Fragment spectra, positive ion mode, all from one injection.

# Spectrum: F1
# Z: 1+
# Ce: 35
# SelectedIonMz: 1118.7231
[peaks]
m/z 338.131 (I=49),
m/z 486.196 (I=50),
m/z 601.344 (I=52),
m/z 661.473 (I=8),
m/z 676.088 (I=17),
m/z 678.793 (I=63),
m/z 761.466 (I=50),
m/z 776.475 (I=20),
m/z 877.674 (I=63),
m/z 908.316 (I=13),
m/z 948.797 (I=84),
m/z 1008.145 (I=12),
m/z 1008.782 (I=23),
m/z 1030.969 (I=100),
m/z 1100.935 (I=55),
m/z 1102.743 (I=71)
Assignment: Ion formula probably C60H96N9O11+. This ion alone may not settle the call. Some main peaks are unassigned, so the spectrum may be mixed. Elutes at 39.0 min.

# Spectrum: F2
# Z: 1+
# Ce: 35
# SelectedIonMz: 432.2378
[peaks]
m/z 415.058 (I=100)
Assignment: Ion formula probably C24H34NO6+. A better scan would help confirm this. Some main peaks are unassigned, so the spectrum may be mixed. Elutes at 40.5 min.

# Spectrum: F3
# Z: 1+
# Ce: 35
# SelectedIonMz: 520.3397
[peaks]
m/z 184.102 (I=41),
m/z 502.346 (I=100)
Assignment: Ion formula probably C26H51NO7P+. Some main peaks are unassigned, so the spectrum may be mixed. Elutes at 40.0 min.

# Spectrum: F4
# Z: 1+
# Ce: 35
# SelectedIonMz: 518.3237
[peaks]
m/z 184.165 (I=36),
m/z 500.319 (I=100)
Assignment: Ion formula probably C26H49NO7P+. A better scan would help confirm this. (p = 0.69). Elutes at 37.7 min.
Assigned peaks: 500.319 C26H47NO6P+ loss of H2O

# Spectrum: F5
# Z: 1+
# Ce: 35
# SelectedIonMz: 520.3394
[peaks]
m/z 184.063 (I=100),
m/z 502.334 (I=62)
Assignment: Tentatively the lipid LPC 18:2 (C26H50NO7P, [M+H]+). A better scan would help confirm this. (p = 0.67). Elutes at 39.3 min.
Assigned peaks: 502.334 C26H49NO6P+ loss of H2O

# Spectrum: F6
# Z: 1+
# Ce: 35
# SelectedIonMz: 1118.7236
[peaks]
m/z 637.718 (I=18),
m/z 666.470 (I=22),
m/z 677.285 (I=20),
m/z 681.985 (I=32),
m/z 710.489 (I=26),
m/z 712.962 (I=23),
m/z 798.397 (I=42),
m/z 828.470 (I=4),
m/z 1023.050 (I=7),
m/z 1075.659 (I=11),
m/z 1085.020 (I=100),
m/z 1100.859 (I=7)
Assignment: Ion formula probably C60H96N9O11+. This ion alone may not settle the call. Some main peaks are unassigned, so the spectrum may be mixed. Elutes at 39.5 min.

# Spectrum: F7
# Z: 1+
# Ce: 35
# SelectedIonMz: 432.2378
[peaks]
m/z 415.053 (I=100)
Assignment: Ion formula probably C24H34NO6+. A better scan would help confirm this. Some main peaks are unassigned, so the spectrum may be mixed. Elutes at 40.6 min.

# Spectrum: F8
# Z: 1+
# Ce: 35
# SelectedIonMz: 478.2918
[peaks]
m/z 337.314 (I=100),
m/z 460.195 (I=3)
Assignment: Ion formula probably C23H45NO7P+. A better scan would help confirm this. Some main peaks are unassigned, so the spectrum may be mixed. Elutes at 39.0 min.

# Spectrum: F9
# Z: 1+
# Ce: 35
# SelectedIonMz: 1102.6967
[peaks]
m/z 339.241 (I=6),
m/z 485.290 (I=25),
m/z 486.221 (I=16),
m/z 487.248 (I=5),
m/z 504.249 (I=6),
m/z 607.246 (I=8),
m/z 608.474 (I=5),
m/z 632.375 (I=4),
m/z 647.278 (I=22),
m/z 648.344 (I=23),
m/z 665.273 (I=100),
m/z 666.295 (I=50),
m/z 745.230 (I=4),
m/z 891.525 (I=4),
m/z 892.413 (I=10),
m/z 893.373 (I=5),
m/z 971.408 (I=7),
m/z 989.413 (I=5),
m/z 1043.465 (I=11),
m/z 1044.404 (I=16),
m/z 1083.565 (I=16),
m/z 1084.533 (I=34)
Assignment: [M+H]+ of C60H92N8O11; a weak lead is Aureobasidin A, CCC(C)C1NC(=O)C2CCCN2C(=O)C(Cc2ccccc2)N(C)C(=O)C(Cc2ccccc2)NC(=O)C(C(C)C)N(C)C(=O)C(C(C)CC)OC(=O)C(C(C)(C)O)N(C)C(=O)C(CC(C)C)NC(=O)C(C(C)C)N(C)C1=O or something close to it. What was isolated is the M+1 isotope of that ion. (p = 0.52). Elutes at 37.8 min.

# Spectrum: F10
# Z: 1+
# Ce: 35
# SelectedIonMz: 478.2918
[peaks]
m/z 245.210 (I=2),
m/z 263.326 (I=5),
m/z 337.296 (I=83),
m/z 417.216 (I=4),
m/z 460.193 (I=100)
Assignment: Ion formula probably C23H45NO7P+. A better scan would help confirm this. Some main peaks are unassigned, so the spectrum may be mixed. Elutes at 39.6 min.

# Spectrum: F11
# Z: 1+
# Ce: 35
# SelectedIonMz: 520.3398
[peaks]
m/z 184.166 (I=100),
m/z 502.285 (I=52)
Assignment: Ion formula probably C26H51NO7P+. A better scan would help confirm this. Some main peaks are unassigned, so the spectrum may be mixed. Elutes at 39.4 min.

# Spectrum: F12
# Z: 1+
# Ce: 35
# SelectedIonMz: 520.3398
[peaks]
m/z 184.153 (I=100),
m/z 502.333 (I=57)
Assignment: Ion formula probably C26H51NO7P+. A better scan would help confirm this. Some main peaks are unassigned, so the spectrum may be mixed. Elutes at 39.3 min.

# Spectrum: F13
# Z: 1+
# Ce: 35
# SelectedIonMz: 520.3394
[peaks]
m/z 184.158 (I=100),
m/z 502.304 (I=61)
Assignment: Ion formula probably C26H51NO7P+. A better scan would help confirm this. Some main peaks are unassigned, so the spectrum may be mixed. Elutes at 39.3 min.

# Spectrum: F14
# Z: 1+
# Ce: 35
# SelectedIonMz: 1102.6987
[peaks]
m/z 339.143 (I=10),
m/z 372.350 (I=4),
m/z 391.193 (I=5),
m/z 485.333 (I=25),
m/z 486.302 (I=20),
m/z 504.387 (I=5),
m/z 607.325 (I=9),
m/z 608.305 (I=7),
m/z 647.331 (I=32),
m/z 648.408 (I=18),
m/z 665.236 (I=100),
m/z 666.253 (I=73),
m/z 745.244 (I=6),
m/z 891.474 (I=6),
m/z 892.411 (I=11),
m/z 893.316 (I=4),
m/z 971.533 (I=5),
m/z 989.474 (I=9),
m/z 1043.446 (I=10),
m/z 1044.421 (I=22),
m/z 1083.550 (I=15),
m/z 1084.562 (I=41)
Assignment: [M+H]+ of C60H92N8O11; a weak lead is Aureobasidin A, CCC(C)C1NC(=O)C2CCCN2C(=O)C(Cc2ccccc2)N(C)C(=O)C(Cc2ccccc2)NC(=O)C(C(C)C)N(C)C(=O)C(C(C)CC)OC(=O)C(C(C)(C)O)N(C)C(=O)C(CC(C)C)NC(=O)C(C(C)C)N(C)C1=O or something close to it. What was isolated is the M+1 isotope of that ion. (p = 0.52). Elutes at 39.0 min.

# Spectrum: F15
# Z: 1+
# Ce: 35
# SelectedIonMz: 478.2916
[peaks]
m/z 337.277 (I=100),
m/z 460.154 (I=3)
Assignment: Tentatively the lipid LPE 18:2 (C23H44NO7P, [M+H]+). A better scan would help confirm this. (p = 0.67). Elutes at 38.9 min.

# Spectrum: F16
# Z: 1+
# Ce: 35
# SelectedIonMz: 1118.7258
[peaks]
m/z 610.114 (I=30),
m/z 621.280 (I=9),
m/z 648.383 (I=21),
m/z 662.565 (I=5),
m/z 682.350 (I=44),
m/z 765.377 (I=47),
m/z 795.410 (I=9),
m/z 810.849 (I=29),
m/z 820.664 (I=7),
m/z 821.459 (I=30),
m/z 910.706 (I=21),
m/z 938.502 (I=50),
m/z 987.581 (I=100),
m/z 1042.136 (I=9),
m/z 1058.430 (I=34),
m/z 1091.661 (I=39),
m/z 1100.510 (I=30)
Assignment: Ion formula probably C60H96N9O11+. This ion alone may not settle the call. (p = 0.83). Elutes at 40.4 min.
Assigned peaks: 987.581 C54H79N6O11+

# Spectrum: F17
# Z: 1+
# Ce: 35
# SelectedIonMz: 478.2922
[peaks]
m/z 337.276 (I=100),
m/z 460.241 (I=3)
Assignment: Ion formula probably C23H45NO7P+. A better scan would help confirm this. (p = 0.70). Elutes at 39.0 min.
Assigned peaks: 337.276 C21H37O3+

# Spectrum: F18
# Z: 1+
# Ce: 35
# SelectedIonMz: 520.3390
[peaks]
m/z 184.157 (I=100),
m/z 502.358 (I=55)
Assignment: Ion formula probably C26H51NO7P+. A better scan would help confirm this. Some main peaks are unassigned, so the spectrum may be mixed. Elutes at 39.4 min.

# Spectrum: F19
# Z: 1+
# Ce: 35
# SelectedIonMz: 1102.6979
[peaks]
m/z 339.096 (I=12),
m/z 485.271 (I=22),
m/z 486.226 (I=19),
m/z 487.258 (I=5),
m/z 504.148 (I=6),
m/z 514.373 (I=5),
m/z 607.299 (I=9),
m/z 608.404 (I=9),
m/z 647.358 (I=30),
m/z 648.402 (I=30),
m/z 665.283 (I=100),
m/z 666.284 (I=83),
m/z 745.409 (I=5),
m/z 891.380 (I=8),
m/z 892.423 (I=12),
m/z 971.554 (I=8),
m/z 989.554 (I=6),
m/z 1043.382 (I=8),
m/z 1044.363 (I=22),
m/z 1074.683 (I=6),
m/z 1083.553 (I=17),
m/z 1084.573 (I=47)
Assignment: [M+H]+ of C60H92N8O11; a weak lead is Aureobasidin A, CCC(C)C1NC(=O)C2CCCN2C(=O)C(Cc2ccccc2)N(C)C(=O)C(Cc2ccccc2)NC(=O)C(C(C)C)N(C)C(=O)C(C(C)CC)OC(=O)C(C(C)(C)O)N(C)C(=O)C(CC(C)C)NC(=O)C(C(C)C)N(C)C1=O or something close to it. What was isolated is the M+1 isotope of that ion. (p = 0.52). Elutes at 38.2 min.

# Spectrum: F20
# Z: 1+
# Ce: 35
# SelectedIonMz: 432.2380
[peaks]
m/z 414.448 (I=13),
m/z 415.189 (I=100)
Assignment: Ion formula probably C24H34NO6+. A better scan would help confirm this. Some main peaks are unassigned, so the spectrum may be mixed. Elutes at 40.6 min.

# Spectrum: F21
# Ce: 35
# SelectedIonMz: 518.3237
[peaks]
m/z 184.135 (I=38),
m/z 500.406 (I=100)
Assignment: Composition C26H49NO7P+; not identified further. A better scan would help confirm this. Some main peaks are unassigned, so the spectrum may be mixed. Elutes at 37.7 min.

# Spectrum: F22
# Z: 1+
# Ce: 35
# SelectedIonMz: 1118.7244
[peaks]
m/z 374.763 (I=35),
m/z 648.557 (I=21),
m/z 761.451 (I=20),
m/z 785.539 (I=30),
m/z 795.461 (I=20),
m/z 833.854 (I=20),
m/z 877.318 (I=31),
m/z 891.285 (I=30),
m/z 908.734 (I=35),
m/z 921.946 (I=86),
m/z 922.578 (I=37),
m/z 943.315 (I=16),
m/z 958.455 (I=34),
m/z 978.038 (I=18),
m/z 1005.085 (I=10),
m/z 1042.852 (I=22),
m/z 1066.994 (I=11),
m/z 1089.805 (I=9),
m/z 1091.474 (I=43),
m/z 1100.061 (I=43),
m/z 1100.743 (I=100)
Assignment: Ion formula probably C60H96N9O11+. This ion alone may not settle the call. Some main peaks are unassigned, so the spectrum may be mixed. Elutes at 38.3 min.

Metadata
Species named by the depositors: Brassica oleracea var. capitata
Mass spectrometer: LTQ-FT (Thermo Fisher Scientific)
Run details: tissue: leaf; cultivar: T-767; organism: Brassica oleracea var. capitata
Dataset: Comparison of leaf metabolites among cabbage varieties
